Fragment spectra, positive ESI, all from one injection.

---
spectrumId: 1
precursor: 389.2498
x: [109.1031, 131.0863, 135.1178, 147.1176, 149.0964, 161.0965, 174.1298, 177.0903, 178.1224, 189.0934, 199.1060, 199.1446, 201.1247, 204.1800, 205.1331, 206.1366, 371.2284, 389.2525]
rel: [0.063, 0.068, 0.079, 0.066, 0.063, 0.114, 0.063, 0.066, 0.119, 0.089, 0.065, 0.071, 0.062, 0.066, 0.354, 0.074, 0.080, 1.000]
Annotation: Small ions: 149.0964 C10H13O+. No formula scored well. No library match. Eluted at 4.0 min.

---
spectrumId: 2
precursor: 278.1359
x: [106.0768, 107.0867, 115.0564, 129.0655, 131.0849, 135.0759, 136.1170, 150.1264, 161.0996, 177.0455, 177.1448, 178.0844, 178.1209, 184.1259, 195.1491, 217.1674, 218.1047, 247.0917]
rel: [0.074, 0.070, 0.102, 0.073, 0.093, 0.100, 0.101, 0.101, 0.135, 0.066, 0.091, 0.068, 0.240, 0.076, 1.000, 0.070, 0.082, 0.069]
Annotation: Small ions: 129.0655 C5H9N2O2+. No formula scored well. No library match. Eluted at 4.4 min.

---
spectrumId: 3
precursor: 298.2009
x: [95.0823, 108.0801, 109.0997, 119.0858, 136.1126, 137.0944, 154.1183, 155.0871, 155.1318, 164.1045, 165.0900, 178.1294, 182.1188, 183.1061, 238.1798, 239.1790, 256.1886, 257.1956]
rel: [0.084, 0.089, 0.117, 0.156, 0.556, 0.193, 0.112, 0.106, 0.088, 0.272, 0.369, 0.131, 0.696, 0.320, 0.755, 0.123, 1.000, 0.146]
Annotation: Neutral losses: C2H4O2 to 238.1798. Small ions: 136.1126 C9H14N+, 119.0858 C9H11+, 108.0801 C7H10N+. No formula scored well. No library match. Eluted at 4.8 min.

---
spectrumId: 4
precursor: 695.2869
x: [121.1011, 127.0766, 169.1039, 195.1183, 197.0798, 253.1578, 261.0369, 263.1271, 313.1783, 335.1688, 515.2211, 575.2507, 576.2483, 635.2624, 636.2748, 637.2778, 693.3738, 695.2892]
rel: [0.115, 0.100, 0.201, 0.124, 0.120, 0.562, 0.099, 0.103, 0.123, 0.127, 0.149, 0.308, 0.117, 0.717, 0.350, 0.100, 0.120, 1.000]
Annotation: Small ions: 121.1011 C9H13+. No formula scored well. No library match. Eluted at 5.1 min.

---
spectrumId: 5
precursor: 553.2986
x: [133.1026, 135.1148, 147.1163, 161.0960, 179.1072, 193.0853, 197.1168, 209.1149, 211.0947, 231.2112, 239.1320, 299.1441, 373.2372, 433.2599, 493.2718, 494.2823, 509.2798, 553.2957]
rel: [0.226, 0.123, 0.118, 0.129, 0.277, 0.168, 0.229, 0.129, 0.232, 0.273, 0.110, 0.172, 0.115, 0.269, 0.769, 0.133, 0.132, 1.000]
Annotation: Neutral losses: C6H12O6 to 373.2372. Small ions: 147.1163 C11H15+. No formula scored well. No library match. Eluted at 6.8 min.

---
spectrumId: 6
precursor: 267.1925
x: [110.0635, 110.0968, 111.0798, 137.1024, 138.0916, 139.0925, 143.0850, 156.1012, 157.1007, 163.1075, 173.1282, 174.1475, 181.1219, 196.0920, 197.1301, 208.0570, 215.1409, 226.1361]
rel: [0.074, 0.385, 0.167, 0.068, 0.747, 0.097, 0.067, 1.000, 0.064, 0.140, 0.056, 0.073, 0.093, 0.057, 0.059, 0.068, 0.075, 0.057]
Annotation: Small ions: 163.1075 C6H15N2O3+. No formula scored well. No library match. Eluted at 6.8 min.

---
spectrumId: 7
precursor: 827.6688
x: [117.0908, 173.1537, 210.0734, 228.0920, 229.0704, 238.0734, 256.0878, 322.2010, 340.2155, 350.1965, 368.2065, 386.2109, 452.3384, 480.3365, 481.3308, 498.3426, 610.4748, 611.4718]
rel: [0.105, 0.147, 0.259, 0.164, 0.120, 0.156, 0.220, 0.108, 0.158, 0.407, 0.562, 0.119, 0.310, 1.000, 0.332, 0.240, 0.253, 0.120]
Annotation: Small ions: 173.1537 C10H21O2+. No formula scored well. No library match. Eluted at 10.2 min.

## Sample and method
Organism or sample type: Atta texana
Mass spectrometer: maXis
This injection: extract: dichloromethane-methanol (2:1); setting: fungus garden layer B; material: fungus garden; method: C18 reversed phase LC, maXis Q-TOF, ESI positive
Title: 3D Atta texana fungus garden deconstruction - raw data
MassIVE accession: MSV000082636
